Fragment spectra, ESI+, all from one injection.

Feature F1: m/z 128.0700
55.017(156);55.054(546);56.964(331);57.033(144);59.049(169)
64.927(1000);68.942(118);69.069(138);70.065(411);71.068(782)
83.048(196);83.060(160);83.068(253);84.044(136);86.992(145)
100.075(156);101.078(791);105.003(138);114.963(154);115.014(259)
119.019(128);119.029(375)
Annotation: Neutral losses: CO to 100.075, CH3NO to 83.048. Small ions: 100.075 C5H10NO+, 84.044 C4H6NO+, 83.060 C4H7N2+, 83.048 C5H7O+, 70.065 C4H8N+, 69.069 C5H9+, 59.049 C3H7O+, 57.033 C3H5O+, 55.054 C4H7+, 55.017 C3H3O+. Retention 9.0 min.

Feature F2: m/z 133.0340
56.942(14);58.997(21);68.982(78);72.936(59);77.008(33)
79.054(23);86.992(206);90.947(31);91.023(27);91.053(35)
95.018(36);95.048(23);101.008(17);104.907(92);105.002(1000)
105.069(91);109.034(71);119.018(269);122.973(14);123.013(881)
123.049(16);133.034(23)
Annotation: Likely magnesium adduct ion: MgC3H9O4+. Retention 9.0 min.

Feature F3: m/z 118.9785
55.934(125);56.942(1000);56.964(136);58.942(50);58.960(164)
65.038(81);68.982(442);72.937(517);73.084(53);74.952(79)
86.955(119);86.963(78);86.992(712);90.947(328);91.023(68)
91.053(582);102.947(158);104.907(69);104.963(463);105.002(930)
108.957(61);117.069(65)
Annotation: Likely iron adduct ion: FeC2H7O2+. Retention 9.0 min.

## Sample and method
Species: Homo sapiens
Instrument: Orbitrap Fusion Lumos
Study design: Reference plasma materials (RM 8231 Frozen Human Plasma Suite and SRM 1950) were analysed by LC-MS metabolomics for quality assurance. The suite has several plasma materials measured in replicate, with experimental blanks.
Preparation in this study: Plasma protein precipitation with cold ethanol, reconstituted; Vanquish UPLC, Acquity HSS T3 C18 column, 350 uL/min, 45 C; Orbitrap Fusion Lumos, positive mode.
Sample: group: suite 2 material B; material: plasma (NIST RM 8231 suite); extract: cold ethanol protein precipitation; method: C18 HSS T3, positive mode
Data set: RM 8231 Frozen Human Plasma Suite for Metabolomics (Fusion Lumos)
